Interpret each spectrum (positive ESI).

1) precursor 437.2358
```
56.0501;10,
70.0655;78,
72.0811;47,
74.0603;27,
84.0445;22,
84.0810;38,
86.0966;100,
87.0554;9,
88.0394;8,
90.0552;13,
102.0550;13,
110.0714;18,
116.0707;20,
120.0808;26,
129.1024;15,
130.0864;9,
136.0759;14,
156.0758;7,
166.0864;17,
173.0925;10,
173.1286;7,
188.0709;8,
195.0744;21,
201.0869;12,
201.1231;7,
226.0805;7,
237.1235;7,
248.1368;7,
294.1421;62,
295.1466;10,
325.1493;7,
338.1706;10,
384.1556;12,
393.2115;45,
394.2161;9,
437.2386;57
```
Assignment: Ion formula probably C19H34N4NaO6+. This ion alone may not settle the call. Confidence 0.69. Retention 108 s.
Peaks:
56.0501 C3H6N+
70.0655 C4H8N+
72.0811 C4H10N+
74.0603 C3H8NO+
84.0445 C4H6NO+
84.0810 C5H10N+
86.0966 C5H12N+
87.0554 C3H7N2O+
88.0394 C3H6NO2+
90.0552 C3H8NO2+
102.0550 C4H8NO2+
110.0714 C5H8N3+
116.0707 C5H10NO2+
129.1024 C6H13N2O+
130.0864 C6H12NO2+
136.0759 C8H10NO+
166.0864 C9H12NO2+
173.0925 C7H13N2O3+
173.1286 C8H17N2O2+
188.0709 C11H10NO2+
195.0744 C7H12N2NaO3+
201.0869 C8H13N2O4+
201.1231 C9H17N2O3+
226.0805 C7H13N3NaO4+
237.1235 C12H17N2O3+
248.1368 C11H19N3NaO2+
294.1421 C12H21N3NaO4+
437.2386 precursor

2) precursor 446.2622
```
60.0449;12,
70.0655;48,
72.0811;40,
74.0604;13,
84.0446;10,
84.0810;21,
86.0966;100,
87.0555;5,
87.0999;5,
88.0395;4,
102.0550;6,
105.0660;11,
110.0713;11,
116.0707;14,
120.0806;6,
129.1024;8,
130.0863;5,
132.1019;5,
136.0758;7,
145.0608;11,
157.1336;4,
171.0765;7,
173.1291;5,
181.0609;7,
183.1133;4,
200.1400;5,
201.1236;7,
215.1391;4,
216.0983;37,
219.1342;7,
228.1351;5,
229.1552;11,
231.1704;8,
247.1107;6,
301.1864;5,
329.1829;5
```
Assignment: Ion formula probably C19H36N5O7+. Confidence 0.84. Retention 109 s.
Peaks:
60.0449 C2H6NO+
70.0655 C4H8N+
72.0811 C4H10N+
74.0604 C3H8NO+
84.0446 C4H6NO+
84.0810 C5H10N+
86.0966 C5H12N+
87.0555 C3H7N2O+
88.0395 C3H6NO2+
102.0550 C4H8NO2+
105.0660 C3H9N2O2+
110.0713 C5H8N3+
116.0707 C5H10NO2+
129.1024 C6H13N2O+
130.0863 C6H12NO2+
132.1019 C6H14NO2+
136.0758 C8H10NO+
145.0608 C5H9N2O3+
157.1336 C8H17N2O+
171.0765 C7H11N2O3+
173.1291 C8H17N2O2+
181.0609 C8H9N2O3+
183.1133 C9H15N2O2+
200.1400 C9H18N3O2+
201.1236 C9H17N2O3+
215.1391 C10H19N2O3+
216.0983 C8H14N3O4+
219.1342 C9H19N2O4+
228.1351 C10H18N3O3+
229.1552 C11H21N2O3+
231.1704 C11H23N2O3+
301.1864 C13H25N4O4+
329.1829 C14H25N4O5+

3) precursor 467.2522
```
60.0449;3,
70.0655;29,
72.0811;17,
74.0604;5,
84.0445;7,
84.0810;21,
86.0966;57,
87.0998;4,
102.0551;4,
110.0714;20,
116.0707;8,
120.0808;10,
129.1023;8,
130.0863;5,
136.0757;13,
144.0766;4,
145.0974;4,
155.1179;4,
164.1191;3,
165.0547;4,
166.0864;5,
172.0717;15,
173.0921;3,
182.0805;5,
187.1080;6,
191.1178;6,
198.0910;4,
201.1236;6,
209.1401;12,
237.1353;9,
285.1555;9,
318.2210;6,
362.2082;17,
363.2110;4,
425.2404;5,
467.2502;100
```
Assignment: Ion formula probably C22H35N4O7+. This scan alone may not settle the call. Confidence 0.66. Retention 110 s.
Peaks:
60.0449 C2H6NO+
70.0655 C4H8N+
72.0811 C4H10N+
74.0604 C3H8NO+
84.0445 C4H6NO+
84.0810 C5H10N+
86.0966 C5H12N+
102.0551 C4H8NO2+
110.0714 C5H8N3+
116.0707 C5H10NO2+
129.1023 C6H13N2O+
130.0863 C6H12NO2+
136.0757 C8H10NO+
144.0766 C5H10N3O2+
145.0974 C6H13N2O2+
155.1179 C8H15N2O+
164.1191 C9H14N3+
165.0547 C9H9O3+
166.0864 C9H12NO2+
172.0717 C6H10N3O3+
173.0921 C7H13N2O3+
182.0805 C9H12NO3+
187.1080 C8H15N2O3+
191.1178 C11H15N2O+
198.0910 C13H12NO+
201.1236 C9H17N2O3+
209.1401 C10H17N4O+
237.1353 C11H17N4O2+
285.1555 C12H21N4O4+
362.2082 C19H28N3O4+
425.2404 C20H33N4O6+
467.2502 precursor

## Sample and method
Organism: Mus musculus
Mass spectrometer: QExactive
Preparation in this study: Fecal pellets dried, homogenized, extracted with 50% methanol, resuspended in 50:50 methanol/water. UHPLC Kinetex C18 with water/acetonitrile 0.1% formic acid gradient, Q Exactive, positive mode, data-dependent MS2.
Material: feces
Strain: DBA/2J
Time: 1 week
Dataset: Mouse Paroxetine administration
